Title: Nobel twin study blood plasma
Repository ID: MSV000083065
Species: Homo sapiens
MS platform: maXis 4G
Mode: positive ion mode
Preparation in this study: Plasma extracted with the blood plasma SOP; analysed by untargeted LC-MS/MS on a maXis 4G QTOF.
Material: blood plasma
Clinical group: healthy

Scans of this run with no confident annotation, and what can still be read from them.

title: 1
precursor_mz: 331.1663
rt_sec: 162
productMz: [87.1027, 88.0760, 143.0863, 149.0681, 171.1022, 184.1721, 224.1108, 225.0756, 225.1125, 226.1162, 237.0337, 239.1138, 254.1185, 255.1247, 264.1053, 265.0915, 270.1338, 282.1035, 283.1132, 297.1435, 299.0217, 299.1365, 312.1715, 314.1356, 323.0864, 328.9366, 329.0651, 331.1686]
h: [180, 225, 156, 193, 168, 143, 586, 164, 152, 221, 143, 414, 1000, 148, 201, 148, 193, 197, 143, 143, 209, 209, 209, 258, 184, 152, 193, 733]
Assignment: By mass alone: 88.0760 C4H10NO+. No formula scored well. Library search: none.

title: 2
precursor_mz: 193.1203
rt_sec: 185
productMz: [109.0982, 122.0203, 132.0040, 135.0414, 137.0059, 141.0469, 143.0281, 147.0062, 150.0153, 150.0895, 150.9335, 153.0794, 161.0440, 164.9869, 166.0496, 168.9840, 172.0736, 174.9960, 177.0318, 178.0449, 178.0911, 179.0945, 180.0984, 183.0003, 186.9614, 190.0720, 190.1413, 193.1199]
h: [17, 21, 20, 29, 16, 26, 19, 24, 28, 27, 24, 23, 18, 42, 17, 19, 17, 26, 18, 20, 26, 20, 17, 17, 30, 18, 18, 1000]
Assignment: Best ion formula, uncertain: C10H18NaO2+. This ion alone may not settle the call.

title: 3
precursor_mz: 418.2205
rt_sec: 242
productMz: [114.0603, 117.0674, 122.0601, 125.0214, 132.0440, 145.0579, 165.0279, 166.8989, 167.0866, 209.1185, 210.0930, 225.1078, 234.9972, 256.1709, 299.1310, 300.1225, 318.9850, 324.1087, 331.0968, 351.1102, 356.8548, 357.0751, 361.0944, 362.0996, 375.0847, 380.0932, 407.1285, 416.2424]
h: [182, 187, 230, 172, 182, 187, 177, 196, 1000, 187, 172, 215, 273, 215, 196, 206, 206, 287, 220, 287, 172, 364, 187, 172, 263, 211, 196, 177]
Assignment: Best ion formula, uncertain: C23H32NO6+. A better scan would help confirm this. Much of the strong signal is not assigned to this ion.

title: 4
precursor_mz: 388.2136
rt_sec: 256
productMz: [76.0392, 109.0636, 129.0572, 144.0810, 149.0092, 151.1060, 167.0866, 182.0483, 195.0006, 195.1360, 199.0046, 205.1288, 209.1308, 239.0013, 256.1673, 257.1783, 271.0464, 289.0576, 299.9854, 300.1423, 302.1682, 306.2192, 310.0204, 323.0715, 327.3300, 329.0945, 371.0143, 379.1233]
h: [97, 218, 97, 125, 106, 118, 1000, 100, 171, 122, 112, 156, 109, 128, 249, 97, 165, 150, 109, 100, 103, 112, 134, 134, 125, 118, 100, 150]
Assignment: By mass alone: 144.0810 C10H10N+, 76.0392 C2H6NO2+. No formula scored well. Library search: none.

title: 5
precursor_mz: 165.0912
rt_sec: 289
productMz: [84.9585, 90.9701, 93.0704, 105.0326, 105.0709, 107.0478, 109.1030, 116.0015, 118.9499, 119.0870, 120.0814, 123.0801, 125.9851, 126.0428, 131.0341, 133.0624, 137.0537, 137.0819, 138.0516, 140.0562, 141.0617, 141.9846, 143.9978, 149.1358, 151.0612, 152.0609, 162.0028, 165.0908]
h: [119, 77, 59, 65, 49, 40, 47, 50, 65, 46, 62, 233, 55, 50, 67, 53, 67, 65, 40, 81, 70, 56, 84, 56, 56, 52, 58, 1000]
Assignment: Losses from the precursor: C2H2O to 123.0801, C2H4O2 to 105.0709. By mass alone: 123.0801 C8H11O+, 93.0704 C7H9+. No formula scored well. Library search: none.

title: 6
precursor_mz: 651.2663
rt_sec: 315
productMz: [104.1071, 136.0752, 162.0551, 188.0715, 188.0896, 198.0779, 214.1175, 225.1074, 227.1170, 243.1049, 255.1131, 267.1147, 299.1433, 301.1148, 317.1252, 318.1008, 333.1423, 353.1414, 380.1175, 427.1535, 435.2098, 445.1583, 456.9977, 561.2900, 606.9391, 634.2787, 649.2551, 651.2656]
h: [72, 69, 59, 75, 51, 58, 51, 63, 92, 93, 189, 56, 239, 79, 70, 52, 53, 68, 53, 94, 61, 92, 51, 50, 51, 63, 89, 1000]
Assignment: By mass alone: 136.0752 C8H10NO+, 104.1071 C5H14NO+. No formula scored well. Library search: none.

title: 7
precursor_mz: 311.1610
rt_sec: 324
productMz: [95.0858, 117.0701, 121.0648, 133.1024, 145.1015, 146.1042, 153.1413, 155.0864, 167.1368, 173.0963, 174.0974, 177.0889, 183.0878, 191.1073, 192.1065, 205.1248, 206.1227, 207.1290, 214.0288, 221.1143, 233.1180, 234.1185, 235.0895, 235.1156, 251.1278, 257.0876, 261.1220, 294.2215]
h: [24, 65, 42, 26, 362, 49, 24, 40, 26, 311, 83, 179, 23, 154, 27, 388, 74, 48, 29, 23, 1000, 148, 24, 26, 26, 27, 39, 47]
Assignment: By mass alone: 145.1015 C11H13+, 117.0701 C9H9+. No formula scored well. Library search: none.

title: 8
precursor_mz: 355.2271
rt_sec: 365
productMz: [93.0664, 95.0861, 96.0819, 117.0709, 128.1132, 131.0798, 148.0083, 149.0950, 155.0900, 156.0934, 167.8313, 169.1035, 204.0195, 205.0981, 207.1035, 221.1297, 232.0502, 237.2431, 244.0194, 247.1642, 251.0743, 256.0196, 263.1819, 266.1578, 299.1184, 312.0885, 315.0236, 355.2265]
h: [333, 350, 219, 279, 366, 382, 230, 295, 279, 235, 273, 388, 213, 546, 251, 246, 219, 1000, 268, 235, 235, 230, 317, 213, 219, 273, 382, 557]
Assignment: Best ion formula, uncertain: C23H31O3+. Much of the strong signal is not assigned to this ion.

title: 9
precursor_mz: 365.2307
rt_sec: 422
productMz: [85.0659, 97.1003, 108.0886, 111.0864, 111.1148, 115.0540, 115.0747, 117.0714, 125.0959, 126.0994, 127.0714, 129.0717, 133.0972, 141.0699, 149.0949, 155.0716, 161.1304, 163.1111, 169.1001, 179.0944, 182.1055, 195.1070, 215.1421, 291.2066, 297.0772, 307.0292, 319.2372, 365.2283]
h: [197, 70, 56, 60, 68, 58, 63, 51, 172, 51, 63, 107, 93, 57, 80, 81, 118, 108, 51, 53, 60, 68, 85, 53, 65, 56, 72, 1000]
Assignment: By mass alone: 141.0699 C11H9+, 133.0972 C5H13N2O2+, 125.0959 C8H13O+, 115.0540 C9H7+. No formula scored well. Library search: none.

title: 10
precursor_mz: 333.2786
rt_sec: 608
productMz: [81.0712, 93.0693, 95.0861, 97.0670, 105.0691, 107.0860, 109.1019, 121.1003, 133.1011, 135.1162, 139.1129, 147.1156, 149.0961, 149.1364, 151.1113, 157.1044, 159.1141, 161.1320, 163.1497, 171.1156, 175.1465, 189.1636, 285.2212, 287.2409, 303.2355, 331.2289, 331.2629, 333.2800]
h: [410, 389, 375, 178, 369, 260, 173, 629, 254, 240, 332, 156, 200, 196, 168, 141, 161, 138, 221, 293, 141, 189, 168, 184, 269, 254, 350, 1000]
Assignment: The ion is C22H37O2+.

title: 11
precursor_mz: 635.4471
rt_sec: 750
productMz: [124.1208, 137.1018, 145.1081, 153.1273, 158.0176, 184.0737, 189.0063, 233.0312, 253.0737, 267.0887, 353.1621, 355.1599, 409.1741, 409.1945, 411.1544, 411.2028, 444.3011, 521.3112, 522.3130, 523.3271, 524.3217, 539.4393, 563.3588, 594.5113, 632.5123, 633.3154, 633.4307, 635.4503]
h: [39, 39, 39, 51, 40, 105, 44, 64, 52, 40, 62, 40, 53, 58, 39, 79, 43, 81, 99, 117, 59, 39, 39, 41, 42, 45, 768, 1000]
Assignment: By mass alone: 153.1273 C10H17O+, 145.1081 C5H13N4O+. No formula scored well. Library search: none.

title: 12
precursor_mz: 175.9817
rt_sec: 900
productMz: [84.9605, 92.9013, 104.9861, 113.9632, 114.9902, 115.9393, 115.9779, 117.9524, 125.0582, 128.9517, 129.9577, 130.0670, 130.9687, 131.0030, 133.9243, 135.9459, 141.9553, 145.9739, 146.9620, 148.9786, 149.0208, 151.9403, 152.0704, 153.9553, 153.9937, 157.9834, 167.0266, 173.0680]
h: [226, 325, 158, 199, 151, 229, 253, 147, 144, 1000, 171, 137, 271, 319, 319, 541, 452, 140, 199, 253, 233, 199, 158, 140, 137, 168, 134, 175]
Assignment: Likely inorganic or metal-containing ion. Estimated probability 0.65.

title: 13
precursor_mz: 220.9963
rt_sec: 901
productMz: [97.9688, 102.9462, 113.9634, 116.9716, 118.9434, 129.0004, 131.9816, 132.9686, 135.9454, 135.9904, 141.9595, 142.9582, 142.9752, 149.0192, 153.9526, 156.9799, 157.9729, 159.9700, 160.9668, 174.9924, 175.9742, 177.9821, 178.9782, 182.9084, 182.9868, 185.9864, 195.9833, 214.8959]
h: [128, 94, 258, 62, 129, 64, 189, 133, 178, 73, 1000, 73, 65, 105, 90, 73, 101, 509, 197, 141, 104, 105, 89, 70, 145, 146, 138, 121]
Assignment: Likely inorganic or metal-containing ion. Estimated probability 0.65.
